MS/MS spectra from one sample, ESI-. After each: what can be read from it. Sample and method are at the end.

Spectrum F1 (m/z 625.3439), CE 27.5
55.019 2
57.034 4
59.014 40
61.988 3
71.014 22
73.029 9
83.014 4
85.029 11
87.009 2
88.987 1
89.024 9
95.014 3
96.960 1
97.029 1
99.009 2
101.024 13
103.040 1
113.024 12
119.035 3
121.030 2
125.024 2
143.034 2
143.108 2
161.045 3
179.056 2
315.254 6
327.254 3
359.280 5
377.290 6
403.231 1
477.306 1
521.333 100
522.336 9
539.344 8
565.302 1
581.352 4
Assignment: By mass alone: 101.024 C4H5O3-, 71.014 C3H3O2-, 59.014 C2H3O2-. No formula scored well. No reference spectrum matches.

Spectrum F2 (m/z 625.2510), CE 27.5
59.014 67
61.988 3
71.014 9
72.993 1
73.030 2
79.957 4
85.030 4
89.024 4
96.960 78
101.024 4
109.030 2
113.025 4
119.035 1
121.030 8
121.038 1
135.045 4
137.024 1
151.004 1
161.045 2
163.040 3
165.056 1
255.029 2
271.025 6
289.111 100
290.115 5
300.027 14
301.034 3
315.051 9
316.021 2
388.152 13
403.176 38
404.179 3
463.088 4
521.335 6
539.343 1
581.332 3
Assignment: Assigned ions: 315.051 C16H11O7-, 71.014 C3H3O2-, 59.014 C2H3O2-. Best ion formula, uncertain: C30H41O14-.

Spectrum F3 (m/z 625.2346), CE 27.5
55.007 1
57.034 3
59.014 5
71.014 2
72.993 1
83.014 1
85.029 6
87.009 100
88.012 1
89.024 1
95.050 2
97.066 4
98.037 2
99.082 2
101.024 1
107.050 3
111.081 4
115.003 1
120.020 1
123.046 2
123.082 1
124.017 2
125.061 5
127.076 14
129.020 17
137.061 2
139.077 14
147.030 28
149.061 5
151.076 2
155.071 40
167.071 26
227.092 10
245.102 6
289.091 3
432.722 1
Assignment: Peaks explained: 167.071 C9H11O3-, 155.071 C8H11O3-, 147.030 C5H7O5-, 87.009 C3H3O3-. Best ion formula, uncertain: C26H41O17-. Estimated probability 0.63.

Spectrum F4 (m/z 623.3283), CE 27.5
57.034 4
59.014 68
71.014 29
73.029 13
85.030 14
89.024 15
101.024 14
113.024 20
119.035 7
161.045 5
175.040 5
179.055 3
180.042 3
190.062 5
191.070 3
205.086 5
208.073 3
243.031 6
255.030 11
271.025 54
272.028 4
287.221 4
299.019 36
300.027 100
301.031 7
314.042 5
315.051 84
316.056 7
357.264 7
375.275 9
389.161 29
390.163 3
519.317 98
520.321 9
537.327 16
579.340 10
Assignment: By mass alone: 113.024 C5H5O3-, 71.014 C3H3O2-, 59.014 C2H3O2-. Often a marker: 113.024 (hexuronic acid or hexose fragment); isomers are possible. No formula scored well. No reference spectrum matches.

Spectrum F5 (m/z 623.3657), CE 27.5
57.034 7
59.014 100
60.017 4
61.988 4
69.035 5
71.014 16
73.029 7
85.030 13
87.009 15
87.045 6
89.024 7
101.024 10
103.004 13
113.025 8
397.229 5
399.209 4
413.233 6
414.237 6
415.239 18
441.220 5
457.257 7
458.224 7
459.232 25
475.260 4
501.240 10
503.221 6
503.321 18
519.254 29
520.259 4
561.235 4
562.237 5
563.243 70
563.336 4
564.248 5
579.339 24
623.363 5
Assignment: Peaks explained: 579.339 C28H51O12-, 103.004 C3H3O4-, 87.009 C3H3O3-, 85.030 C4H5O2-, 71.014 C3H3O2-, 59.014 C2H3O2-. Best ion formula, uncertain: C30H55O13-. Estimated probability 0.70.

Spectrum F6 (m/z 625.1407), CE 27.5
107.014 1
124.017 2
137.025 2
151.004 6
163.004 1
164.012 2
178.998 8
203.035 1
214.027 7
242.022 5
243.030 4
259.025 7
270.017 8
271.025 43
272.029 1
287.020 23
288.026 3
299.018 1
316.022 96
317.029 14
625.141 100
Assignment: Tentatively myricetin 3-O-[beta-glucosyl-(1->2)-rhamnoside], CC1OC(Oc2c(-c3cc(O)c(O)c(O)c3)oc3cc(O)cc(O)c3c2=O)C(OC2OC(CO)C(O)C(O)C2O)C(O)C1O or a related isomer (C27H30O17, [M-H]-). Class: Flavonoids. Estimated probability 0.53.
Chance of each structure for C27H30O17 [M-H]-: myricetin 3-O-[beta-glucosyl-(1->2)-rhamnoside], CC1OC(Oc2c(-c3cc(O)c(O)c(O)c3)oc3cc(O)cc(O)c3c2=O)C(OC2OC(CO)C(O)C(O)C2O)C(O)C1O (0.23) | myricetin-3-rutinoside, CC1OC(OCC2OC(Oc3c(-c4cc(O)c(O)c(O)c4)oc4cc(O)cc(O)c4c3=O)C(O)C(O)C2O)C(O)C(O)C1O (0.13) | CC1OC(Oc2c(-c3cc(O)c(O)c(O)c3)oc3cc(O)cc(O)c3c2=O)C(O)C(OC2OC(CO)C(O)C(O)C2O)C1O (0.05) | not listed (0.59)

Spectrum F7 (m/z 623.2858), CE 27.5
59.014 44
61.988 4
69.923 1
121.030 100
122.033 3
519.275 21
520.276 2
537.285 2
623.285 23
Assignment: Main product ions: 121.030 C7H5O2-, 59.014 C2H3O2-. C35H43O10-; most likely C35H44O10 as [M-H]-. No structure assigned. Estimated probability 0.80.

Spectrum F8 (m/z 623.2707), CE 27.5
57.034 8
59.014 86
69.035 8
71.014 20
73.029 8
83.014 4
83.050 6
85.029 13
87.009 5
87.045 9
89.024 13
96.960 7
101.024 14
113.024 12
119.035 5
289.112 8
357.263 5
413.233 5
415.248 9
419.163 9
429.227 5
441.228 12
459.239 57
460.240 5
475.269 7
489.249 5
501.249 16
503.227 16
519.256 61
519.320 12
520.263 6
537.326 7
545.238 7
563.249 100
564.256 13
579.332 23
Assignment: Peaks explained: 459.239 C26H35O7-, 71.014 C3H3O2-, 59.014 C2H3O2-. Ion formula C31H43O13-; adduct and structure open.

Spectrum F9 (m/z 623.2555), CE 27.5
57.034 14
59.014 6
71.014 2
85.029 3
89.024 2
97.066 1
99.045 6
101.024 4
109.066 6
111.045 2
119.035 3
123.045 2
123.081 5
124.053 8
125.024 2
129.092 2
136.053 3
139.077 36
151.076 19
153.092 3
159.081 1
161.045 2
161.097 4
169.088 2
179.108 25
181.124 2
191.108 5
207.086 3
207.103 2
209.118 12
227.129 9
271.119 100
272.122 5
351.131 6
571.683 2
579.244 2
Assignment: Main product ions: 271.119 C13H19O6-, 139.077 C8H11O2-. Best ion formula, uncertain: C27H43O16-. Estimated probability 0.79.

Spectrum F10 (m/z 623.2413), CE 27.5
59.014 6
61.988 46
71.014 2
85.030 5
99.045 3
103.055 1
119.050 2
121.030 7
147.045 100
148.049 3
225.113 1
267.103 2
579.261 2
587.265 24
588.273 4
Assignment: Precursor loses HCl to 587.265. By mass alone: 85.030 C4H5O2-, 59.014 C2H3O2-. No formula scored well. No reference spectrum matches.

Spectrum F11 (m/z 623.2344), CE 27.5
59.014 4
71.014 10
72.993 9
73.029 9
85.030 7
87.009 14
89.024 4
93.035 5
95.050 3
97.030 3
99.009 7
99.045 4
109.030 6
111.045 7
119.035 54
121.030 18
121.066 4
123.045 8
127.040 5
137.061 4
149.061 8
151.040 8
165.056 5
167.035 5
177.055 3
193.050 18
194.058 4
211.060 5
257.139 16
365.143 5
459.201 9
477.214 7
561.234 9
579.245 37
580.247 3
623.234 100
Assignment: Precursor loses CO2 to 579.245. Fragment formulas: 579.245 C29H39O12-, 193.050 C10H9O4-, 121.030 C7H5O2-, 119.035 C4H7O4-. Best ion formula, uncertain: C30H39O14-. Estimated probability 0.84.

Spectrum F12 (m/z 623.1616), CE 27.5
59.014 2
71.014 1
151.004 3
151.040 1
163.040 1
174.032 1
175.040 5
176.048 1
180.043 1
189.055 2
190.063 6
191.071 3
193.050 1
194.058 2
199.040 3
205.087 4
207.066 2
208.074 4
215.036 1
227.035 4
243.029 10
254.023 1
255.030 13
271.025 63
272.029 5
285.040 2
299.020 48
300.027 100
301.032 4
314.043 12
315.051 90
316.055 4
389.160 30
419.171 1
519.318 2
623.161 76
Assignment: Fragment formulas: 389.160 C21H25O7-, 315.051 C16H11O7-, 175.040 C10H7O3-. Ion formula C28H31O16-; adduct and structure open. Estimated probability 1.00.

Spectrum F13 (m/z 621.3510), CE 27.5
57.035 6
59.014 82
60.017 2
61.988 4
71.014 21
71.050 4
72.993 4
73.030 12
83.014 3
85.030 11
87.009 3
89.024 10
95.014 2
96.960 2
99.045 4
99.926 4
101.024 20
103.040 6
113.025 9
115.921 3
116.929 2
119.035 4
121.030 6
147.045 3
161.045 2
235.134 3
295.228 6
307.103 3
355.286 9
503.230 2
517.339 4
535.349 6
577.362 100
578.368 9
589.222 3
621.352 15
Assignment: Precursor loses CO2 to 577.362. By mass alone: 101.024 C4H5O3-, 71.014 C3H3O2-, 59.014 C2H3O2-. Formula candidates: C30H53O13- 0.24. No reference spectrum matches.

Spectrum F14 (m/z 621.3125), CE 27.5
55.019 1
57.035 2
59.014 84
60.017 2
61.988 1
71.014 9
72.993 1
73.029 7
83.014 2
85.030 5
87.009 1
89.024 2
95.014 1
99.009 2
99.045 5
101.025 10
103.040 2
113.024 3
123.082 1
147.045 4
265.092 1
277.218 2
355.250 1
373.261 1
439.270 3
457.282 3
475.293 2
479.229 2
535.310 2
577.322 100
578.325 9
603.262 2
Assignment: Main product ions: 101.025 C4H5O3-, 71.014 C3H3O2-, 59.014 C2H3O2-. C29H49O14-; most likely C29H50O14 as [M-H]-. No structure assigned.

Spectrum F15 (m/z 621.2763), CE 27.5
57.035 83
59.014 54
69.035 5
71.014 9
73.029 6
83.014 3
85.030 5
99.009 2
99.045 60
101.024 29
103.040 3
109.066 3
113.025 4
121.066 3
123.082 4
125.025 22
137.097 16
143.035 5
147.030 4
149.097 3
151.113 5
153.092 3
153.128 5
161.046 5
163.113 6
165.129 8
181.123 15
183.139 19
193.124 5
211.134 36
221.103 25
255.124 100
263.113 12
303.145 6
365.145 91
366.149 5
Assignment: Assigned ions: 255.124 C13H19O5-, 99.045 C5H7O2-, 59.014 C2H3O2-, 57.035 C3H5O-. Best ion formula, uncertain: C28H45O15-. Estimated probability 0.86.

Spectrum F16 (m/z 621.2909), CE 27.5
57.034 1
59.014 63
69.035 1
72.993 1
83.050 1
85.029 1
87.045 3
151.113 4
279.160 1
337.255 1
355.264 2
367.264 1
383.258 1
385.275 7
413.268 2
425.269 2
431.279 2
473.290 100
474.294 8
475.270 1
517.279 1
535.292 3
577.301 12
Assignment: Main product ions: 385.275 C25H37O3-, 59.014 C2H3O2-. Best ion formula, uncertain: C32H45O12-.

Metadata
Species named by the depositors: Melia azedarach
Mass spectrometer: Q Exactive
Study: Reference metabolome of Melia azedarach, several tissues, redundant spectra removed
